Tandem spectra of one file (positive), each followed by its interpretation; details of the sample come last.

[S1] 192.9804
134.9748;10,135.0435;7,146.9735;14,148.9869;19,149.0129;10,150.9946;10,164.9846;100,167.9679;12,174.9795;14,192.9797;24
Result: Likely inorganic or metal-containing ion. (p = 0.65). RT = 897 s

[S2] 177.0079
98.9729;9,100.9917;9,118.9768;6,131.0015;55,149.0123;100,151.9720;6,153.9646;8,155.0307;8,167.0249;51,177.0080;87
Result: Likely metal adduct ion. (p = 0.97). RT = 892 s

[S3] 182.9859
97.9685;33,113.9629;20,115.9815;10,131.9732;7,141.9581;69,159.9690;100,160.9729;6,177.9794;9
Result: Likely inorganic or metal-containing ion. (p = 0.80). RT = 894 s

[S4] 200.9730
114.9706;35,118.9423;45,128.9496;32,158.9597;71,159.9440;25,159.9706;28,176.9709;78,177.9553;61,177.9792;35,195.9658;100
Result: Likely inorganic or metal-containing ion. (p = 0.80). RT = 893 s

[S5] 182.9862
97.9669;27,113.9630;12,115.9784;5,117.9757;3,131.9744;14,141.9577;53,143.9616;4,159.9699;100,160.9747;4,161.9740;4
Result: Likely inorganic or metal-containing ion. (p = 0.80). RT = 891 s

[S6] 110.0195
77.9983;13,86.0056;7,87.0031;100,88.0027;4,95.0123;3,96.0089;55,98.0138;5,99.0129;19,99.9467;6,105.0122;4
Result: Probably not a sample metabolite as such: magnesium adduct ion, MgC2H7O2Na+. (p = 0.81). RT = 894 s

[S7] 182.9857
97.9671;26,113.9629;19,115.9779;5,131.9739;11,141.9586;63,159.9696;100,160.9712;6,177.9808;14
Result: Likely inorganic or metal-containing ion. (p = 0.80). RT = 895 s

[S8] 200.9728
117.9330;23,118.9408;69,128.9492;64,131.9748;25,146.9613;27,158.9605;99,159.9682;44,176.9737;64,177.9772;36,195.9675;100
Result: Likely inorganic or metal-containing ion. (p = 0.80). RT = 891 s

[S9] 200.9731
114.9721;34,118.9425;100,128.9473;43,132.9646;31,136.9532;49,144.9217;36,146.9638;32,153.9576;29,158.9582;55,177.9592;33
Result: Likely inorganic or metal-containing ion. (p = 0.80). RT = 897 s

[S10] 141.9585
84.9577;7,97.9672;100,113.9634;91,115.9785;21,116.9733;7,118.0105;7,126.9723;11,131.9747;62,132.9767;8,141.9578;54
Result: Likely inorganic or metal-containing ion. (p = 0.80). RT = 896 s

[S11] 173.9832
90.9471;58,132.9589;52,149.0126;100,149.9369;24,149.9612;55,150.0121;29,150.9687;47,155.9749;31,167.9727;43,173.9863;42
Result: Likely inorganic or metal-containing ion. (p = 0.65). RT = 899 s

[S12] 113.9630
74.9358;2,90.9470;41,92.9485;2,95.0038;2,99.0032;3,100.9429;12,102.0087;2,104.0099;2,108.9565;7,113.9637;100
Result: Likely inorganic or metal-containing ion. (p = 0.80). RT = 891 s

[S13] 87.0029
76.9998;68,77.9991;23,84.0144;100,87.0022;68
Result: Likely inorganic or metal-containing ion. This scan alone may not settle the call. (p = 0.77). RT = 895 s

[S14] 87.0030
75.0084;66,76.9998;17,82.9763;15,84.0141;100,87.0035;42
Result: Likely inorganic or metal-containing ion. This scan alone may not settle the call. (p = 0.73). RT = 896 s

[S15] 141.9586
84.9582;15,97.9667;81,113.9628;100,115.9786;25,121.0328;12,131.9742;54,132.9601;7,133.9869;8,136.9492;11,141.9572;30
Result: Likely inorganic or metal-containing ion. (p = 0.80). RT = 894 s

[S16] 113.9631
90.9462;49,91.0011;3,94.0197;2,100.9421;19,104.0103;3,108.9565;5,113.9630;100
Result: Likely inorganic or metal-containing ion. (p = 0.80). RT = 892 s

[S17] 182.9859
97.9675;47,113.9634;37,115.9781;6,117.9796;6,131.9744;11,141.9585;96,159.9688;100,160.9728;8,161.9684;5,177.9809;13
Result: Likely inorganic or metal-containing ion. (p = 0.80). RT = 893 s

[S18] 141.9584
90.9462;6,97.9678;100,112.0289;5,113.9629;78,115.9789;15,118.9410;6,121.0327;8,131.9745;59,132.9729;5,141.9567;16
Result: Likely inorganic or metal-containing ion. (p = 0.80). RT = 895 s

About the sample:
Sample origin: Mus musculus
Acquired on: maXis
Study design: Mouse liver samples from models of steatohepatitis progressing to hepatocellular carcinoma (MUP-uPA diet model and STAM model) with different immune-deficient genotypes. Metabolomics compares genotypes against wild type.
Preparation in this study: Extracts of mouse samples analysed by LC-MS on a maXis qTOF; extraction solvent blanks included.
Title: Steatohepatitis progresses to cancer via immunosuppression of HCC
